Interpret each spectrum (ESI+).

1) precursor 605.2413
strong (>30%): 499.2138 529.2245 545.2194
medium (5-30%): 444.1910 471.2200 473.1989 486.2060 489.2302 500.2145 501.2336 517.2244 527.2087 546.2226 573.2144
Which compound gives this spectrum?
Unassigned. Observed at 0.8 min.

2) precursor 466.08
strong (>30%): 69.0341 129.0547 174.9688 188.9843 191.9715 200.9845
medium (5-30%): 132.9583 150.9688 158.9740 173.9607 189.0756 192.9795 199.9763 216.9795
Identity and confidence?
Likely inorganic or metal-containing ion. Observed at 1.0 min.

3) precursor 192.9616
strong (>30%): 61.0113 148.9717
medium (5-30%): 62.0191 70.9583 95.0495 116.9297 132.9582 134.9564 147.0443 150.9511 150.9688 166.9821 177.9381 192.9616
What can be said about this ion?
Likely inorganic or metal-containing ion. Observed at 1.0 min.

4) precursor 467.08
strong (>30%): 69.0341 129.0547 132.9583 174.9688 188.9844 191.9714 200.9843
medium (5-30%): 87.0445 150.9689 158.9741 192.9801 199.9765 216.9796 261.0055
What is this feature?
Likely inorganic or metal-containing ion. Observed at 1.0 min.

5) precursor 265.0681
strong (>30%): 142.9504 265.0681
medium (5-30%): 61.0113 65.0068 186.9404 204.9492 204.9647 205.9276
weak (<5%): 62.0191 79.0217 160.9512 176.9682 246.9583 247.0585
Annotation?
Unassigned. Observed at 1.0 min.

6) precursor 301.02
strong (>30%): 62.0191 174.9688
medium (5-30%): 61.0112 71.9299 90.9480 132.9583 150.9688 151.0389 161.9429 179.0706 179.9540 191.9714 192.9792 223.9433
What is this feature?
Likely inorganic or metal-containing ion. Observed at 1.0 min.

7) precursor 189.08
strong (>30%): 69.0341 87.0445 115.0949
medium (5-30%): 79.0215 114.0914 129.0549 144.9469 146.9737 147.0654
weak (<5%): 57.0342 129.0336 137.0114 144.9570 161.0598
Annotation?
By mass alone: 69.0341 C4H5O+. Observed at 1.1 min.

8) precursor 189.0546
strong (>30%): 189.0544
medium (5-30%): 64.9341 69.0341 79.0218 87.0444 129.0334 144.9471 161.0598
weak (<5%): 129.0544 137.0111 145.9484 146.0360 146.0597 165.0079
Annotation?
By mass alone: 69.0341 C4H5O+. Observed at 1.1 min.

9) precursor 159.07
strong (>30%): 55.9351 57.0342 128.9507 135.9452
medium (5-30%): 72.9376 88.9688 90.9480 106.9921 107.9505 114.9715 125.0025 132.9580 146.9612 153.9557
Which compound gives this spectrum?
Unknown. Observed at 1.2 min.

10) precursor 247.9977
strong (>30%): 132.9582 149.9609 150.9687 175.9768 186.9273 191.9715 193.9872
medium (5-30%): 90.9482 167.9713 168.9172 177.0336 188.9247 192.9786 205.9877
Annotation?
Likely inorganic or metal-containing ion. Observed at 1.2 min.

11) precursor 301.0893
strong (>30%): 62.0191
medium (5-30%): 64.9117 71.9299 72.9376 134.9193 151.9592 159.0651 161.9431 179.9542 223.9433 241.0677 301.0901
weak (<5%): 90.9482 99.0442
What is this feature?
Unassigned. Observed at 1.3 min.

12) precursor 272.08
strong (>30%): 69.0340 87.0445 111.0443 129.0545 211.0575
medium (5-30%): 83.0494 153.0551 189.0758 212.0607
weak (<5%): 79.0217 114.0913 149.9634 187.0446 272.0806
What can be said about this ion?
By mass alone: 153.0551 C8H9O3+, 87.0445 C4H7O2+, 83.0494 C5H7O+, 69.0340 C4H5O+. Observed at 1.8 min.

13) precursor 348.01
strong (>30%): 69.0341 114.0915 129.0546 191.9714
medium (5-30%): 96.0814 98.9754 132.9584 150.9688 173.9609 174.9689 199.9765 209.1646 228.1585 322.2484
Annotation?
By mass alone: 96.0814 C6H10N+, 69.0341 C4H5O+. Observed at 1.8 min.

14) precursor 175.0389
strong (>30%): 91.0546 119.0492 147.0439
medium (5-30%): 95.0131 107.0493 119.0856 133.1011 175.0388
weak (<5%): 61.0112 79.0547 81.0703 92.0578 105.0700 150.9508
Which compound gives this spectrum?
By mass alone: 95.0131 C5H3O2+. Observed at 2.0 min.

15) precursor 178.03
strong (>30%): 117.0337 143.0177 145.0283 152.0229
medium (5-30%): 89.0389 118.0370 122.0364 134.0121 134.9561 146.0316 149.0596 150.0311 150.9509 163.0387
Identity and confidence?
Probably not a sample metabolite as such: calcium adduct ion, CaC8H10O2+. Observed at 2.0 min.

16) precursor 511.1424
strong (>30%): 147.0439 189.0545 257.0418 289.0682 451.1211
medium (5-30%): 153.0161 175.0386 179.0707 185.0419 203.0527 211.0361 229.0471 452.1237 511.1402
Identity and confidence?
No confident match or formula. Observed at 2.2 min.

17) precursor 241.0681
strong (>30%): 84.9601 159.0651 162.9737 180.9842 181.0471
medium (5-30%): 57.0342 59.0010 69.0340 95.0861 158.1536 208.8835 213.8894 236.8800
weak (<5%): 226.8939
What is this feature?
Likely inorganic or metal-containing ion. Observed at 2.3 min.

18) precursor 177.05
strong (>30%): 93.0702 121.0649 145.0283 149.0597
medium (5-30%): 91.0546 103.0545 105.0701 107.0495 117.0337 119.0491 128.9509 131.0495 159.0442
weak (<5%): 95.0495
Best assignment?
By mass alone: 103.0545 C8H7+, 91.0546 C7H7+. Observed at 2.4 min.

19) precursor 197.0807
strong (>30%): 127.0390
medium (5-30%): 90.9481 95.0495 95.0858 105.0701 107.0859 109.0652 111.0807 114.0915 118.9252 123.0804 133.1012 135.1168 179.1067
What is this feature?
By mass alone: 109.0652 C7H9O+, 107.0859 C8H11+, 105.0701 C8H9+, 95.0858 C7H11+, 95.0495 C6H7O+. Observed at 2.4 min.

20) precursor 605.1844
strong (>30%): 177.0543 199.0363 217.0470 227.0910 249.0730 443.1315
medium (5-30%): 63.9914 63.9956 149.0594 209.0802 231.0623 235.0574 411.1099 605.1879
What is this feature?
Not annotated. Observed at 2.4 min.

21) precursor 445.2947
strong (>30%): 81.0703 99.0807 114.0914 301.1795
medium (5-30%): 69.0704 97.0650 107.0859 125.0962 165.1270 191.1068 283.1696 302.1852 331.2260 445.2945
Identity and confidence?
By mass alone: 107.0859 C8H11+, 99.0807 C6H11O+, 97.0650 C6H9O+, 81.0703 C6H9+, 69.0704 C5H9+. Observed at 2.6 min.

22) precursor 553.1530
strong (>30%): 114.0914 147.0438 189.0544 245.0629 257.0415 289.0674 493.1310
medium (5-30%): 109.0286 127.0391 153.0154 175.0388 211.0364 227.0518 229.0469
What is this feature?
No confident match or formula. Observed at 2.6 min.

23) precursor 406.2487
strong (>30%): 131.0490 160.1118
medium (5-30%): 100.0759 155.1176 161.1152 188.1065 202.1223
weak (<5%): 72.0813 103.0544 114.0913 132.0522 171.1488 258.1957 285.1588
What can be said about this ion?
By mass alone: 160.1118 C11H14N+. Observed at 2.6 min.

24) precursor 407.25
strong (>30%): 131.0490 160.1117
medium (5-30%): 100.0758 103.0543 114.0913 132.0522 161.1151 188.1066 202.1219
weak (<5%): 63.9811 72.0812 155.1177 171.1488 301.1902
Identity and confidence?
Ion formula probably C25H32N3O2+. What was isolated is the M+1 isotope of that ion. Observed at 2.6 min.

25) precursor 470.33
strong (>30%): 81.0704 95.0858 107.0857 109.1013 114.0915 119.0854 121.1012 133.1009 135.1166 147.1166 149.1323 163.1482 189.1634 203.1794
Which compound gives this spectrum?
By mass alone: 163.1482 C12H19+, 149.1323 C11H17+, 119.0854 C9H11+, 109.1013 C8H13+, 107.0857 C8H11+, 95.0858 C7H11+, 81.0704 C6H9+. Observed at 2.7 min.

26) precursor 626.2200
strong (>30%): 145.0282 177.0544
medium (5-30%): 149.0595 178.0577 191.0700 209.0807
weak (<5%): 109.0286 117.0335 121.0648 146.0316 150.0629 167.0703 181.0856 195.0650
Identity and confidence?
Unknown. Observed at 2.8 min.

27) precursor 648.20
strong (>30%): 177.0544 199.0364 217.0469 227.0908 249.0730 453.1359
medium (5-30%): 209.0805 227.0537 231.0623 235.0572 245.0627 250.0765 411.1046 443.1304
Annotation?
Likely formula C29H36O15 ([M+Na]+, ion C29H36NaO15+). What was isolated is the M+1 isotope of that ion. Observed at 2.8 min.

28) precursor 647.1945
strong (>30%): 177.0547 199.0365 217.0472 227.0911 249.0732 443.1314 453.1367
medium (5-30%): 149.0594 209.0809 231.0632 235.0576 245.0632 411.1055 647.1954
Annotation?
Unassigned. Observed at 2.8 min.

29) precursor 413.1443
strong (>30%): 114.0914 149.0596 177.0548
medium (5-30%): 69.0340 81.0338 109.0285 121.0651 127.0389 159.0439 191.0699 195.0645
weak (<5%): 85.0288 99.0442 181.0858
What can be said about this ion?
By mass alone: 121.0651 C8H9O+, 81.0338 C5H5O+, 69.0340 C4H5O+. Observed at 2.8 min.

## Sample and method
Species: Euphorbiaceae
Instrument: Q-Exactive Plus
Preparation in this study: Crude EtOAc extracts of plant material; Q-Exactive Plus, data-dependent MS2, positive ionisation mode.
Material: plant crude extract
Extract: ethyl acetate
Setting: New Caledonia
Method: Q-Exactive Plus, ddMS2, positive mode
Dataset: New Caledonian Euphorbiaceae part1
Repository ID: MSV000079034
